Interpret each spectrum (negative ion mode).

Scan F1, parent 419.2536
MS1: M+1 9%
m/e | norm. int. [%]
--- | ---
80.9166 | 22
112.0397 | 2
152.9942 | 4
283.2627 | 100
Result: Ion formula probably C21H40O6P-. (p = 0.67). Retention 0.9 min. Collision energy 30.
Peak assignments: 283.2627 C18H35O2-
Chance of each structure for C21H41O6P [M-H]-: CPA(18:0/0:0), CCCCCCCCCCCCCCCCCC(=O)OCC1COP(=O)(O)O1: 0.46 | not listed: 0.54

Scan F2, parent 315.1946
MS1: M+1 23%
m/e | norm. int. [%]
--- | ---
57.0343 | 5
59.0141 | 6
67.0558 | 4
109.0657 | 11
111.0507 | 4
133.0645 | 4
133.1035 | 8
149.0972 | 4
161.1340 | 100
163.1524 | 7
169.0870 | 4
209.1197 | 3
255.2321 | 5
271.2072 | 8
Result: Ion formula probably C20H27O3-. This scan alone may not settle the call. (p = 0.82). Retention 0.9 min. Collision energy 30.
Peak assignments: 271.2072 C19H27O- | 161.1340 C12H17- | 149.0972 C10H13O- | 109.0657 C7H9O- | 67.0558 C5H7- | 59.0141 C2H3O2- | 57.0343 C3H5O-
Chance of each structure for C20H28O3 [M-H]-: 15-deoxy-PGJ2, CCCCCC=CC=C1C(=O)C=CC1CC=CCCCC(=O)O: 0.06 | 15-deoxy-Delta(12,14)-prostaglandin A2, CCCCCC=CC=C1C=CC(=O)C1CC=CCCCC(=O)O: 0.04 | not listed: 0.90

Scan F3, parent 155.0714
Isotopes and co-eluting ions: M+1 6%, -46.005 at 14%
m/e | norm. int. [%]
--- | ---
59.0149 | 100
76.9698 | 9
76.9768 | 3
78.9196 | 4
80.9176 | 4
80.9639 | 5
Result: Ion formula probably C8H11O3-. May be an in-source fragment. Retention 1.0 min. Collision energy 30.

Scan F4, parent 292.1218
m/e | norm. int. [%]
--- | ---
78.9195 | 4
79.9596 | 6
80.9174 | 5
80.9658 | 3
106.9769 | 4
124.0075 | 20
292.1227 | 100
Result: Ion formula probably C12H22NO5S-. This scan alone may not settle the call. (p = 0.77). Retention 1.0 min. Collision energy 30.
Peak assignments: 292.1227 C12H22NO5S- precursor | 124.0075 C2H6NO3S-

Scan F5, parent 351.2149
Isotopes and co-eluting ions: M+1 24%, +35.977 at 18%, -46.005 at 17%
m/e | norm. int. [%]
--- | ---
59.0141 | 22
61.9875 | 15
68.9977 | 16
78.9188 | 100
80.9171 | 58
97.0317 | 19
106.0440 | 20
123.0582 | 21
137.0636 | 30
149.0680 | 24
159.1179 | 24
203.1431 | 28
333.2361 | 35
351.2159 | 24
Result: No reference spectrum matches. Formula: undetermined. Low-mass fragments fit 159.1179 C12H15-, 59.0141 C2H3O2-. Retention 1.0 min. Collision energy 30.

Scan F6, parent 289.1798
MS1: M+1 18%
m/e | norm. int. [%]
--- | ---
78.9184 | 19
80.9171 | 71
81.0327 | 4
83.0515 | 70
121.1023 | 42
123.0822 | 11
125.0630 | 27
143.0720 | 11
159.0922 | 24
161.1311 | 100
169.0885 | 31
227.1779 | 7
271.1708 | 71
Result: The ion is C18H25O3-. This scan alone may not settle the call. Retention 1.0 min. Collision energy 30.

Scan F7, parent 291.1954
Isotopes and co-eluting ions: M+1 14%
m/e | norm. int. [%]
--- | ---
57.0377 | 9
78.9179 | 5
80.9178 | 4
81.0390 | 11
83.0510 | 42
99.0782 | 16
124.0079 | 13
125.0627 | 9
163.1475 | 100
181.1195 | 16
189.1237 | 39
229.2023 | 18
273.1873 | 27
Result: Ion formula probably C18H27O3-. This scan alone may not settle the call. Much of the strong signal is not assigned to this ion. Retention 1.0 min. Collision energy 30.

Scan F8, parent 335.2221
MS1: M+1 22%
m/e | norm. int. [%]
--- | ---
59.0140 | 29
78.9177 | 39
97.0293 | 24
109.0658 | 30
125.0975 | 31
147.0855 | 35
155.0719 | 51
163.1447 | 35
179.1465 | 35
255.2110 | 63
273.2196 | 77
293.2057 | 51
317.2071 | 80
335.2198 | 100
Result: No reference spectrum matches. Formula: undetermined. Low-mass fragments fit 163.1447 C7H19N2O2-, 155.0719 C8H11O3-, 125.0975 C8H13O-, 59.0140 C2H3O2-. Retention 1.0 min. Collision energy 30.

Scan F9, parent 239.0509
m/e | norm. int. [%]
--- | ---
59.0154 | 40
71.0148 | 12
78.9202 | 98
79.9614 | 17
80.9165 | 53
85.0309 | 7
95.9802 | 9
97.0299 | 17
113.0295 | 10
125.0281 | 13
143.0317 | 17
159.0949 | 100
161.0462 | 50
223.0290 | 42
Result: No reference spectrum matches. Formula: undetermined. Neutral losses: SO3 to 159.0949. Low-mass fragments fit 97.0299 C5H5O2-. Retention 1.0 min. Collision energy 30.

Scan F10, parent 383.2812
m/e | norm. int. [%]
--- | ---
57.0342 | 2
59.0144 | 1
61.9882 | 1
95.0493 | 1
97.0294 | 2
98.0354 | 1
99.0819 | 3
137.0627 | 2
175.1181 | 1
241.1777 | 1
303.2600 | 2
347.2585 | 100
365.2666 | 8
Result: Ion C22H39O5-, likely [M-H]- of C22H40O5; structure open. Class: Fatty Acyls. (p = 0.86) The spectrum may be mixed. Retention 1.0 min. Collision energy 30.
Peak assignments: 347.2585 C22H35O3-
Chance of each structure for C22H40O5 [M-H]-: CCCCC(C)CC(O)CCC1C(O)CC(=O)C1CCCCCCC(=O)O (in silico): 0.07 | CCCCC(C)(O)CC=CC1C(O)CC(=O)C1CCCCCCC(O)CO: 0.03 | CCCCC(C)(C)C(O)CCC1C(O)CC(=O)C1CCCCCCC(=O)O (in silico): 0.03 | not listed: 0.87

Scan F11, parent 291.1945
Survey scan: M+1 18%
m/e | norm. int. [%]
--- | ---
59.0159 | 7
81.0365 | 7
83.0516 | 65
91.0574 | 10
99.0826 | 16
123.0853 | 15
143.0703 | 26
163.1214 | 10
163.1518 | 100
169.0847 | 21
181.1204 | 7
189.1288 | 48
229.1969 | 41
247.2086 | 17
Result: Ion formula probably C18H27O3-. This scan alone may not settle the call. Retention 1.0 min. Collision energy 30.

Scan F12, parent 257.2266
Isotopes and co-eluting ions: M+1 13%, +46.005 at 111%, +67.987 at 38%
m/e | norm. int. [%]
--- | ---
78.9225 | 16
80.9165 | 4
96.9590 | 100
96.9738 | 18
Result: Ion formula probably C19H29-. May be an in-source fragment. Much of the strong signal is not assigned to this ion. Retention 1.0 min. Collision energy 30.

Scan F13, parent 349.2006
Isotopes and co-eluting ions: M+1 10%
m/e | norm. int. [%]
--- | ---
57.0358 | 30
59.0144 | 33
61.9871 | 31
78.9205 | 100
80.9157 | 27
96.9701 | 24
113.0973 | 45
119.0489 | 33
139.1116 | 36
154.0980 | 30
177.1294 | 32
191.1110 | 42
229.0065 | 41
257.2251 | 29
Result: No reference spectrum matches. Formula: undetermined. Low-mass fragments fit 154.0980 C7H12N3O-, 113.0973 C7H13O-, 59.0144 C2H3O2-. Retention 1.0 min. Collision energy 30.

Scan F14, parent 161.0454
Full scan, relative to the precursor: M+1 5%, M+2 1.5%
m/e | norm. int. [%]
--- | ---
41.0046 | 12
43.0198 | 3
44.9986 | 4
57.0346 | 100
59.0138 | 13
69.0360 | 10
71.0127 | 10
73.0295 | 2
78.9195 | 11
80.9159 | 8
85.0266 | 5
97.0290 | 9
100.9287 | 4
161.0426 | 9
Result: Ion C6H9O5-, likely [M-H]- of C6H10O5; structure open. (p = 0.88). Retention 1.0 min. Collision energy 30.
Peak assignments: 97.0290 C5H5O2- | 59.0138 C2H3O2- | 57.0346 C3H5O-
Chance of each structure for C6H10O5 [M-H]-: 5,6-dihydroxy-2-oxohexanoic acid, O=C(O)C(=O)CCC(O)CO: 0.07 | 1,6-anhydro-b-glucose, OC1C2COC(O2)C(O)C1O: 0.04 | 3-hydroxy-5-(hydroxymethyl)oxolane-3-carboxylic acid, O=C(O)C1(O)COC(CO)C1: 0.03 | not listed: 0.86

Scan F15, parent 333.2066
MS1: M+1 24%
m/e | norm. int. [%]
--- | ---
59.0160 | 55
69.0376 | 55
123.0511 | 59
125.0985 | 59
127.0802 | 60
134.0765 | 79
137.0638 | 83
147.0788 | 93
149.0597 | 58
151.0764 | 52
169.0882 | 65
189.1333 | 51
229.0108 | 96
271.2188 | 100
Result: Ion C20H29O4-, likely [M-H]- of C20H30O4; structure open. Much of the strong signal is not assigned to this ion. Retention 1.0 min. Collision energy 30.

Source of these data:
Organism listed for the study: Galaxea fascicularis, Clavularia inflata
Instrument: ABI Sciex 6600 TripleTOF
Preparation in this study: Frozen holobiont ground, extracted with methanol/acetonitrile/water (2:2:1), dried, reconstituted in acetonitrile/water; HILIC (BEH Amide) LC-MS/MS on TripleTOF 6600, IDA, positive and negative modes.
Sample: material: whole coral holobiont; method: HILIC, negative mode; time: 72 h; treatment: control (27 °C)
Data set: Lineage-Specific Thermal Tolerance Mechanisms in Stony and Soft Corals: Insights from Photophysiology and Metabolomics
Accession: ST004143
